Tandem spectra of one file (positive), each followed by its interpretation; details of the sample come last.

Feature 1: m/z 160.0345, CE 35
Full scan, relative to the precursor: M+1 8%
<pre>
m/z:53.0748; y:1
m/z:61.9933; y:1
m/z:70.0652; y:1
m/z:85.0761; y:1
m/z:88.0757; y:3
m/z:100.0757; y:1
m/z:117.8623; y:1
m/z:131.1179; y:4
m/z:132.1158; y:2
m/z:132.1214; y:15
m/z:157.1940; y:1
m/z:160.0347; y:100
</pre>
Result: No formula scored well. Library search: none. Retention 6.9 min.

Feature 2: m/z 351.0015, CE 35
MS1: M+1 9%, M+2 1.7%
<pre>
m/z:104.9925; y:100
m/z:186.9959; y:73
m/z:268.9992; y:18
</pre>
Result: Reads as salt cluster ion (C8H12O8Na5+). Retention 6.9 min.

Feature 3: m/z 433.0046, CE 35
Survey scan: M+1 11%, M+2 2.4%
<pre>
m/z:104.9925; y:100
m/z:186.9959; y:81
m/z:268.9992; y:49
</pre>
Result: Reads as salt cluster ion (C10H15O10Na6+). Retention 6.9 min.

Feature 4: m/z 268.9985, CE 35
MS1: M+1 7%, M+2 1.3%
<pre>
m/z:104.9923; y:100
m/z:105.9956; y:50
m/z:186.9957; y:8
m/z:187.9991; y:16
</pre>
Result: Reads as salt cluster ion (C6H9O6Na4+). Retention 6.9 min.

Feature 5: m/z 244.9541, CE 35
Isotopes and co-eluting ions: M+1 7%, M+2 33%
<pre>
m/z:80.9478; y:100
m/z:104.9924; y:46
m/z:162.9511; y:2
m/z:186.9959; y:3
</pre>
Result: Reads as inorganic or metal-containing ion. Retention 7.0 min.

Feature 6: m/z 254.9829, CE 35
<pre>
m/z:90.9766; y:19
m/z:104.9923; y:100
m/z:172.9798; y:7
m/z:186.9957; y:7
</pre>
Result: Reads as salt cluster ion (C5H7O6Na4+). Retention 7.0 min.

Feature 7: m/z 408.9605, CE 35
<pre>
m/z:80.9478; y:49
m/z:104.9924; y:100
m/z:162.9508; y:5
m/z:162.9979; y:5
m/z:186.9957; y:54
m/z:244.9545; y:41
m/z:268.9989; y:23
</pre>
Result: Reads as salt cluster ion (C8H12O8ClNa6+). Retention 7.0 min.

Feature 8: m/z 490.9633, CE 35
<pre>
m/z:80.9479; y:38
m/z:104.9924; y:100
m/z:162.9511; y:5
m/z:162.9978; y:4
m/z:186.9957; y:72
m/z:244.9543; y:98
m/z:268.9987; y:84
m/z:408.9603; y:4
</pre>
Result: Reads as salt cluster ion (C10H15O10ClNa7+). Retention 7.0 min.

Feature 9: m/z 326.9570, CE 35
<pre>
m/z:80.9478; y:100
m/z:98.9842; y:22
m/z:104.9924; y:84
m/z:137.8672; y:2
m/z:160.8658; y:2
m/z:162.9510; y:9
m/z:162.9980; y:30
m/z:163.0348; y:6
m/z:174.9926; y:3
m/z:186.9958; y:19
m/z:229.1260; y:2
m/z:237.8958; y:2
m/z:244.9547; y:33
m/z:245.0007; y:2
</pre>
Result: Reads as salt cluster ion (C6H9O6ClNa5+). Retention 7.0 min.

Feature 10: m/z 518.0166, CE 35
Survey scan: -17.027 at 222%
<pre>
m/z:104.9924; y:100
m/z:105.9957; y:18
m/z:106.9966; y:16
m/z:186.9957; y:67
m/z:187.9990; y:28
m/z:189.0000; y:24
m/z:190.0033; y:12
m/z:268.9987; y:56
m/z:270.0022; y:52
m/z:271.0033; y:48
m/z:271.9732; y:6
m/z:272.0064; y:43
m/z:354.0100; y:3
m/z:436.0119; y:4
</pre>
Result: Reads as iron adduct ion (FeC16H20N3O11S+). Retention 7.0 min.

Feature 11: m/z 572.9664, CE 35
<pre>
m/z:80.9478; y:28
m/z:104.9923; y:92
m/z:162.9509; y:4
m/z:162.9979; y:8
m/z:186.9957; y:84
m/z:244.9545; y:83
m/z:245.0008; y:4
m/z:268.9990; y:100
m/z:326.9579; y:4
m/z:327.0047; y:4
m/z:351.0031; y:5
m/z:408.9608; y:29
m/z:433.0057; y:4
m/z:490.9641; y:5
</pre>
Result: Reads as salt cluster ion (C12H18O12ClNa8+). Retention 7.0 min.

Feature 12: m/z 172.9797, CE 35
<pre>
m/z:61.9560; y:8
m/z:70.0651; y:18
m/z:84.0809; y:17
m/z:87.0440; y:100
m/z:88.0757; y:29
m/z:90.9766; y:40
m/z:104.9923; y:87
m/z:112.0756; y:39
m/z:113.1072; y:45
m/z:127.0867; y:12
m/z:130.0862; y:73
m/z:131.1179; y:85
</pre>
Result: No formula scored well. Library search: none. Retention 7.0 min.

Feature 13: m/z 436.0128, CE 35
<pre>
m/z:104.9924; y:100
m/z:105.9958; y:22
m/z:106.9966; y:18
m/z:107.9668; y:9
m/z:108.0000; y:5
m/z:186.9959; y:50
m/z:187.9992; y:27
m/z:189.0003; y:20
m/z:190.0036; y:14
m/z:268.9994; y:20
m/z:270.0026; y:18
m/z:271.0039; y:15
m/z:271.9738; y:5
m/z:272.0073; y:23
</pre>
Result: Tentative formulas, best first: C13H16N3O8P2S+ (score 0.13, explains 80%). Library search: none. Retention 7.0 min.

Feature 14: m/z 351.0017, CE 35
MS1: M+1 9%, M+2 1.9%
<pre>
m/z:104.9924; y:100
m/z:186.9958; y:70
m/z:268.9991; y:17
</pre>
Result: Reads as salt cluster ion (C8H12O8Na5+). Retention 7.0 min.

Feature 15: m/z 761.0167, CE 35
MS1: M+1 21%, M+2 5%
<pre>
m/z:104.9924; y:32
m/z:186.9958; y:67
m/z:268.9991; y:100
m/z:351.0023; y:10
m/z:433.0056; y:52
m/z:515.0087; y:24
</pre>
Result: Reads as salt cluster ion (C18H27O18Na10+). Retention 7.0 min.

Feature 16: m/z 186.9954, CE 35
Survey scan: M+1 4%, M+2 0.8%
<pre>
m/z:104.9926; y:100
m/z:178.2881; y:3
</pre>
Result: Reads as salt cluster ion (C4H6O4Na3+). This scan alone may not settle the call. Retention 7.0 min.

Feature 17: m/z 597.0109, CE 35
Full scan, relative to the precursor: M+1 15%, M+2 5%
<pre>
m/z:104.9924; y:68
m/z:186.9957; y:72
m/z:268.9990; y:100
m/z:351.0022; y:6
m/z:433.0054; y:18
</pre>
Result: Reads as salt cluster ion (C14H21O14Na8+). Retention 7.1 min.

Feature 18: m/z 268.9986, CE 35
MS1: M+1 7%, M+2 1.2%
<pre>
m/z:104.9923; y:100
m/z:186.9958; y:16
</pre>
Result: Reads as salt cluster ion (C6H9O6Na4+). Retention 7.1 min.

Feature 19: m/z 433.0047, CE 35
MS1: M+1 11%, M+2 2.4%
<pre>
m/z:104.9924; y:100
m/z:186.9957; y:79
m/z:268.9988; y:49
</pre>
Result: Reads as salt cluster ion (C10H15O10Na6+). Retention 7.1 min.

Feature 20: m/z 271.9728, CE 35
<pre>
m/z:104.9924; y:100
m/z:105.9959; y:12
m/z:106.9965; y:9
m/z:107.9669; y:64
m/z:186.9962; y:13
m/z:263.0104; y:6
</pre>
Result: Reads as salt cluster ion (C4H6NO7Na4+). Retention 7.1 min.

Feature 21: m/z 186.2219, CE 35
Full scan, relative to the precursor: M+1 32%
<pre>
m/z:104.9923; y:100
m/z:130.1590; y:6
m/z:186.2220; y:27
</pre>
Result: Tentative composition C12H28N+. Some main peaks are unassigned, so the spectrum may be mixed. Retention 7.1 min.

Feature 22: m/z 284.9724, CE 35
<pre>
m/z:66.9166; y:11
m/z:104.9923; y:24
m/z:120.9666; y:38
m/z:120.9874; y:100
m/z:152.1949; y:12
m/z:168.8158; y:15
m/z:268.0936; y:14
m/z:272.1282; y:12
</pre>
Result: Reads as inorganic or metal-containing ion. Retention 7.1 min.

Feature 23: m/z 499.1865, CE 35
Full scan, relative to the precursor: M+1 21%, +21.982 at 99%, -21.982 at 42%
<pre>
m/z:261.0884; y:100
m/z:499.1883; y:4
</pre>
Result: Tentative composition C16H36N4NaO8S2+. Retention 7.2 min.

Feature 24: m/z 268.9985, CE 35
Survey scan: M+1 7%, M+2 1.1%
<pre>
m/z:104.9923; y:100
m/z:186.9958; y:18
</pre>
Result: Reads as salt cluster ion (C6H9O6Na4+). Retention 7.2 min.

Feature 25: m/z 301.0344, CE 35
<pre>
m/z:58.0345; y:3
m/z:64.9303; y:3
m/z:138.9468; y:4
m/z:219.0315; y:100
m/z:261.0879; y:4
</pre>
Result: Tentative formulas, best first: C13H9ClF3N2O+ (score 0.10, explains 57%). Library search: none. Retention 7.2 min.

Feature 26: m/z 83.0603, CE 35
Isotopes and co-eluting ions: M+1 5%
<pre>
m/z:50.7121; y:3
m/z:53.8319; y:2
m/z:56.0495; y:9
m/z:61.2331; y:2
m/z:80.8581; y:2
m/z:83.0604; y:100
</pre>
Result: The ion is C4H7N2+. This scan alone may not settle the call. Retention 7.3 min.

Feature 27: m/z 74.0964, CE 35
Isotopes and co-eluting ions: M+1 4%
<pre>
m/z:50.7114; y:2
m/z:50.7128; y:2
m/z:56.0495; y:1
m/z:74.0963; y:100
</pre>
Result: The ion is C4H12N+. This scan alone may not settle the call. Retention 7.3 min.

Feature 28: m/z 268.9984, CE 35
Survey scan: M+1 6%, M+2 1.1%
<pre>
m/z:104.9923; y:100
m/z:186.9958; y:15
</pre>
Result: Reads as salt cluster ion (C6H9O6Na4+). Retention 7.3 min.

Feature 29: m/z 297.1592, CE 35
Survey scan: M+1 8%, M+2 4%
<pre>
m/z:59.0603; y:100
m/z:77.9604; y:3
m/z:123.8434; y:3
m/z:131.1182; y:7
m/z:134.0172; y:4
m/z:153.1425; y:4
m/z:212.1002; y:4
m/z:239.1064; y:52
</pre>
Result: Tentative formulas, best first: C18H21N2O2+ (score 0.63, explains 68%). If right, neutral C18H20N2O2, [M+H]+. If C18H21N2O2+: assigned ions: 239.1064 C16H15O2+, 131.1182 C6H15N2O+, 59.0603 C2H7N2+. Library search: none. Retention 7.3 min.

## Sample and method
Source: Homo sapiens
MS platform: Thermo Orbitrap Fusion Lumos Tribrid
Run details: material: pre-infusion CD19 CAR-T cells; method: HILIC positive mode; clinical group: leukemia; outcome: Long term responders; sample source: CAR-T cells
Project: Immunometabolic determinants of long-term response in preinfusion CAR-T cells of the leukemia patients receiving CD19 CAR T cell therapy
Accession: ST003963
